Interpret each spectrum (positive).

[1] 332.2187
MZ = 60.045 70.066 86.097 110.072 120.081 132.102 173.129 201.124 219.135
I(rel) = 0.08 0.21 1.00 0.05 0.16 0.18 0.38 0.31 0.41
annotation = [C2H6NO+] [C4H8N+] [C5H12N+] [C5H8N3+] [C8H10N+] [C6H14NO2+] [C8H17N2O2+] [C9H17N2O3+] [C9H19N2O4+]
Call: Tentatively Leu-Ser-Ile, CCC(C)C(NC(=O)C(CO)NC(=O)C(N)CC(C)C)C(=O)O or a related isomer (C15H29N3O5, [M+H]+). Confidence 0.51. tR 5.9 min.
Possible structures for C15H29N3O5 [M+H]+ (probability): Ile-Ser-Ile, CCC(C)C(N)C(=O)NC(CO)C(=O)NC(C(=O)O)C(C)CC (0.11) | Leu-Ser-Leu, CC(C)CC(N)C(=O)NC(CO)C(=O)NC(CC(C)C)C(=O)O (0.06) | Ile-Ser-Leu, CCC(C)C(N)C(=O)NC(CO)C(=O)NC(CC(C)C)C(=O)O (0.04) | Leu-Ser-Ile, CCC(C)C(NC(=O)C(CO)NC(=O)C(N)CC(C)C)C(=O)O (0.04) | not listed (0.75)

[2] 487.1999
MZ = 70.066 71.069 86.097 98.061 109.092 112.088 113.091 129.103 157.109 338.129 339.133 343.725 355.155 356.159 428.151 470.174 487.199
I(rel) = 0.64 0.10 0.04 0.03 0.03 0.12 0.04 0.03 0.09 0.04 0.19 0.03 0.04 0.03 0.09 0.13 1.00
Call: Precursor loses NH3 to 470.174. Low-mass fragments fit 157.109 C6H13N4O+, 112.088 C5H10N3+. tR 5.9 min.

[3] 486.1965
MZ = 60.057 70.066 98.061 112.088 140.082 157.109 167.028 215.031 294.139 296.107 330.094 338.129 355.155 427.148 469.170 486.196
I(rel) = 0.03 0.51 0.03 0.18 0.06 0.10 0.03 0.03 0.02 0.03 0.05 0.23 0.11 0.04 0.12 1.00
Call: Precursor loses NH3 to 469.170. Low-mass fragments fit 157.109 C6H13N4O+, 140.082 C6H10N3O+, 112.088 C5H10N3+, 98.061 C5H8NO+. tR 6.1 min.

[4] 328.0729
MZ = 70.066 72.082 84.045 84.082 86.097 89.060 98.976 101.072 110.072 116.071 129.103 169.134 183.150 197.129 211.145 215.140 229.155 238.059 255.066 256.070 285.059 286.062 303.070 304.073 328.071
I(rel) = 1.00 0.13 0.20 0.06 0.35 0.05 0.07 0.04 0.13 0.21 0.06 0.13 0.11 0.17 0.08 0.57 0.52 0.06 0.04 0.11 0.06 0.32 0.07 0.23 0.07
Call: Precursor loses C2H2O to 286.062. Low-mass fragments fit 116.071 C5H10NO2+, 110.072 C5H8N3+, 89.060 C4H9O2+, 86.097 C5H12N+, 84.082 C5H10N+. tR 6.2 min.

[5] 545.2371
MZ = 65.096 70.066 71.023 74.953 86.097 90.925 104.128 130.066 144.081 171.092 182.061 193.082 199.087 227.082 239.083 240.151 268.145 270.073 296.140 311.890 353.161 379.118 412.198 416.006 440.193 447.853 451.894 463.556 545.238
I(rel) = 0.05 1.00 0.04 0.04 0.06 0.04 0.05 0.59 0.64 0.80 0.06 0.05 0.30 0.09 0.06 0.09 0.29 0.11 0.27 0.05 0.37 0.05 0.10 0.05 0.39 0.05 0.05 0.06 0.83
annotation = - [C4H8N+] [C2H3N2O+] - [C5H12N+] - - [C9H8N+] [C10H10N+] [C11H11N2+] [C12H8NO+] [C6H13N2O5+] [C12H11N2O+] [C13H11N2O2+] [C14H11N2O2+] [C15H18N3+] [C16H18N3O+] [C10H12N3O6+] [C17H18N3O2+] - - - [C20H30NO8+] - [C22H26N5O5+] - - - [C25H33N6O8+ (precursor)]
Call: Ion formula probably C25H33N6O8+. Confidence 0.60. tR 6.2 min.

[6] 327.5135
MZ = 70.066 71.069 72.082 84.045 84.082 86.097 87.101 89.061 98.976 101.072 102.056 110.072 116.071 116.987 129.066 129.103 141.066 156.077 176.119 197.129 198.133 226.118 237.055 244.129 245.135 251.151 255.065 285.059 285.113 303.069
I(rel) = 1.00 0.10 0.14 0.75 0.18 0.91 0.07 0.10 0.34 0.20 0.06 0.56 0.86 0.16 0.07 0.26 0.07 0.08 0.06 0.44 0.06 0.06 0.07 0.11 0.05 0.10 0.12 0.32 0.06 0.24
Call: Low-mass fragments fit 116.071 C5H10NO2+, 110.072 C5H8N3+, 102.056 C4H8NO2+, 101.072 C4H9N2O+, 86.097 C5H12N+, 84.082 C5H10N+, 84.045 C4H6NO+. tR 6.3 min.

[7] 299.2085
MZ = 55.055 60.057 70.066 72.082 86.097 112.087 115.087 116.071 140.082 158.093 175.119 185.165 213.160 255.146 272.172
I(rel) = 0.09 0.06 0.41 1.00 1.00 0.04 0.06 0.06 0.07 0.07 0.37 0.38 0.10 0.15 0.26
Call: Low-mass fragments fit 158.093 C6H12N3O2+, 140.082 C6H10N3O+, 116.071 C5H10NO2+, 115.087 C5H11N2O+, 86.097 C5H12N+. tR 6.3 min.

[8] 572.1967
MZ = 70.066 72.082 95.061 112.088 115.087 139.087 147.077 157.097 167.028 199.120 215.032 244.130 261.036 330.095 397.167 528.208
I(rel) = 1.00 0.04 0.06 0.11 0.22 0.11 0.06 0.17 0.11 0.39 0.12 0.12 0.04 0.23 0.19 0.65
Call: Precursor loses CO2 to 528.208. Low-mass fragments fit 157.097 C7H13N2O2+, 147.077 C5H11N2O3+, 139.087 C7H11N2O+, 115.087 C5H11N2O+, 112.088 C5H10N3+, 95.061 C5H7N2+. tR 6.4 min.

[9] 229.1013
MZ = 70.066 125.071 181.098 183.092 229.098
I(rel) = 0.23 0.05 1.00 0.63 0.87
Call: Precursor loses CH4S to 181.098. Low-mass fragments fit 125.071 C6H9N2O+. tR 6.5 min.

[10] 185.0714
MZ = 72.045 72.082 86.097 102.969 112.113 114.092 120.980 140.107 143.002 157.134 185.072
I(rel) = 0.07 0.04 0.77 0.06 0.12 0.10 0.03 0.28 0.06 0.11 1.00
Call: Not annotated. tR 6.5 min.

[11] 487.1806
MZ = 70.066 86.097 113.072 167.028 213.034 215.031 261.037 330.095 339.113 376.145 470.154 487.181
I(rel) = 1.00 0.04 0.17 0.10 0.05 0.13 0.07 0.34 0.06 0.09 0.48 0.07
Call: Precursor loses NH3 to 470.154. Low-mass fragments fit 113.072 C5H9N2O+. tR 6.6 min.

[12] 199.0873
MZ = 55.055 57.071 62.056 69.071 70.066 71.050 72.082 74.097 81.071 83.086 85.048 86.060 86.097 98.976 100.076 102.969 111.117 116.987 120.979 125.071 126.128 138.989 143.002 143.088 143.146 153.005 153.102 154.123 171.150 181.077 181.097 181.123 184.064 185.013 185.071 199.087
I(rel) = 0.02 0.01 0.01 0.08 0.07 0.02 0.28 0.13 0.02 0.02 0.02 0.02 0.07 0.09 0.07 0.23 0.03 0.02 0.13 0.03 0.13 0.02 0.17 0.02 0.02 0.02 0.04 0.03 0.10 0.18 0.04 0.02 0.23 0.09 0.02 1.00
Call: C12H11N2O+; most likely C12H10N2O as [M+H]+. No structure assigned. tR 6.7 min.

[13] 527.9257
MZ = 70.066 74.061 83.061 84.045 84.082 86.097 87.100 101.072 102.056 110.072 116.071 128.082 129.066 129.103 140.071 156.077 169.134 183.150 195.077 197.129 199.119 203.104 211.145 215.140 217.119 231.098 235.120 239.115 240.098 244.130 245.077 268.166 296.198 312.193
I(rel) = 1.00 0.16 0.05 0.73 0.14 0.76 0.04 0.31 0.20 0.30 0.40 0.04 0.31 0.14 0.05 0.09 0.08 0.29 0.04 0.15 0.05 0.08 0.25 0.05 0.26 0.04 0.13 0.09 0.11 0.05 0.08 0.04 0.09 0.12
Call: Low-mass fragments fit 169.134 C9H17N2O+, 156.077 C6H10N3O2+, 129.103 C6H13N2O+, 129.066 C5H9N2O2+, 116.071 C5H10NO2+, 110.072 C5H8N3+, 102.056 C4H8NO2+, 101.072 C4H9N2O+, 86.097 C5H12N+, 84.082 C5H10N+, 84.045 C4H6NO+, 83.061 C4H7N2+. tR 6.7 min.

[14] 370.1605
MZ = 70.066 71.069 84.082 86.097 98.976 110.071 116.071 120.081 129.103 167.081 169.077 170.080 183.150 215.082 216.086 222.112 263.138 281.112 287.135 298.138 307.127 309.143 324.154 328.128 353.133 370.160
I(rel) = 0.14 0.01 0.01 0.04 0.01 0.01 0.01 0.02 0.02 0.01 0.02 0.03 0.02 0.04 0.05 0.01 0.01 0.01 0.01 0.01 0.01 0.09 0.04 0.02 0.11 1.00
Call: Precursor loses NH3 to 353.133, CH2O2 to 324.154. Low-mass fragments fit 129.103 C6H13N2O+, 120.081 C8H10N+, 116.071 C5H10NO2+, 84.082 C5H10N+. tR 6.7 min.

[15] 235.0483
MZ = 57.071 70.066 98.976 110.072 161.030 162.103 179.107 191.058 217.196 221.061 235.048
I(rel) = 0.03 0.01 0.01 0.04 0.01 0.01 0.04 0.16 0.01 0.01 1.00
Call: Precursor loses CO2 to 191.058. Low-mass fragments fit 110.072 C5H8N3+, 70.066 C4H8N+. Candidate ion formulas, none certain: C7H12N2O5P+ (score 0.19, explains 31%). tR 6.9 min.

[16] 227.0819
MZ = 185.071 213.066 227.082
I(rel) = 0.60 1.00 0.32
annotation = [C11H9N2O+ loss of C2H2O] [C12H9N2O2+ loss of CH2] [C13H11N2O2+ (precursor)]
Call: Tentatively methyl 9H-pyrido[3,4-b]indole-3-carboxylate, COC(=O)c1cc2c(cn1)[nH]c1ccccc12 (C13H10N2O2, [M+H]+). Confidence 0.63. tR 6.9 min.
Possible structures for C13H10N2O2 [M+H]+ (probability): methyl 9H-pyrido[3,4-b]indole-3-carboxylate, COC(=O)c1cc2c(cn1)[nH]c1ccccc12 (0.63) | COC(=O)c1nccc2c1[nH]c1ccccc12 (0.12) | not listed (0.25)

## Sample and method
Organism: Pseudomonas fluorescens
Mass spectrometer: Q Exactive
Study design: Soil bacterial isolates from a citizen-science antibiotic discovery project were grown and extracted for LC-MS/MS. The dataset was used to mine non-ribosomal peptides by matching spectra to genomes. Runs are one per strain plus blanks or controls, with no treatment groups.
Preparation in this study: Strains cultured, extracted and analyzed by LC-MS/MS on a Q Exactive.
Strain: PgKB31
Dataset: Tiny Earth JGI strains Batch 1
Accession: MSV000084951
